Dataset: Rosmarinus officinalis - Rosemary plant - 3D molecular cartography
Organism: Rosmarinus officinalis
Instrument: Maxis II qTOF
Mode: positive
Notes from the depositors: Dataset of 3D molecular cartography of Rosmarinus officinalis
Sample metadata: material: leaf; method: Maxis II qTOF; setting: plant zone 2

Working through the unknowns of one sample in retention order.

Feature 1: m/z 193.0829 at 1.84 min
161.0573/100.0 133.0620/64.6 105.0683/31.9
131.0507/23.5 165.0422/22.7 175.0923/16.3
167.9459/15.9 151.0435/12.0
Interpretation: Losses from the precursor: CH4O to 161.0573, C2H4O2 to 133.0620. No confident formula. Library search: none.

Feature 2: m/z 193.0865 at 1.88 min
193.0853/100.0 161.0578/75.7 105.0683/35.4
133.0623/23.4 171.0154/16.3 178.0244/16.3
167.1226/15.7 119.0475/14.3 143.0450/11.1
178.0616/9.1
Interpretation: Ion formula C11H13O3+; adduct and structure open. A better scan would help confirm this. Some main peaks are unassigned, so the spectrum may be mixed.

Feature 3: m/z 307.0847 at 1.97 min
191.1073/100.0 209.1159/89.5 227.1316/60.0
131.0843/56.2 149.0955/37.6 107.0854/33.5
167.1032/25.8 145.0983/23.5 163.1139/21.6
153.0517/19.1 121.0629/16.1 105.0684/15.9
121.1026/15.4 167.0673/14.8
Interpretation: Ion formula C12H19O7S+; adduct and structure open. A better scan would help confirm this. Some main peaks are unassigned, so the spectrum may be mixed.

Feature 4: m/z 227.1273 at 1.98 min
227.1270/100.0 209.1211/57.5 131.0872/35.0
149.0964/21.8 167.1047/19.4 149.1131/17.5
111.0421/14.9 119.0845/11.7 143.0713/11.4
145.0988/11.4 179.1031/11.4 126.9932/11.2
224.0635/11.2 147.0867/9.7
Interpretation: Tentative composition C12H19O4+. Some main peaks are unassigned, so the spectrum may be mixed.

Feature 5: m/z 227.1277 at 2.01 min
209.1165/100.0 [C12H17O3+] 227.1292/86.2 [C12H19O4+ precursor] 149.0950/38.4 [C10H13O+]
85.0641/34.0 [C5H9O+] 145.0994/25.0 167.1067/22.5 [C10H15O2+]
191.1075/20.7 [C12H15O2+] 131.0851/13.8 [C10H11+] 107.0843/12.6 [C8H11+]
133.0980/12.0 121.1041/11.2 149.1190/11.2
141.0549/9.6 [C7H9O3+] 204.8142/8.9
Interpretation: [M+H]+ of C12H18O4; a weak lead is 12-hydroxyjasmonic acid, O=C(O)CC1CCC(=O)C1CC=CCCO or something close to it.
Ranked candidates for C12H18O4 [M+H]+: 12-hydroxyjasmonic acid, O=C(O)CC1CCC(=O)C1CC=CCCO (44%); 4'-hydroxyjasmonic acid, CC(O)C=CCC1C(=O)CCC1CC(=O)O (3%); none of these (53%)

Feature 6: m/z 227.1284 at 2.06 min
209.1156/100.0 [C12H17O3+] 191.1093/61.5 149.0952/56.7 [C10H13O+]
107.0848/37.4 [C8H11+] 167.1062/36.2 [C10H15O2+] 85.0656/28.5 [C5H9O+]
131.0928/22.1 121.0667/16.9 145.1042/15.7
163.1070/14.4 155.0663/11.8 158.9923/11.6
181.1226/11.4 [C11H17O2+] 121.1017/10.7 [C9H13+]
Interpretation: [M+H]+ of C12H18O4; a weak lead is 12-hydroxyjasmonic acid, O=C(O)CC1CCC(=O)C1CC=CCCO or something close to it.
Ranked candidates for C12H18O4 [M+H]+: 12-hydroxyjasmonic acid, O=C(O)CC1CCC(=O)C1CC=CCCO (44%); 4'-hydroxyjasmonic acid, CC(O)C=CCC1C(=O)CCC1CC(=O)O (3%); none of these (53%)

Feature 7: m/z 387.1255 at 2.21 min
387.1279/100.0 [C15H24NaO10+ precursor] 301.1237/45.2 [C12H22NaO7+] 343.1365/14.8 [C14H24NaO8+]
191.1460/12.8
Interpretation: Tentative composition C15H24NaO10+.

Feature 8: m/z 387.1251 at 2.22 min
387.1262/100.0 [C15H24NaO10+ precursor] 343.1366/15.5 [C14H24NaO8+] 301.1204/9.6
123.0763/6.8 207.1362/4.2 300.7617/2.1
Interpretation: Tentative composition C15H24NaO10+. A better scan would help confirm this.
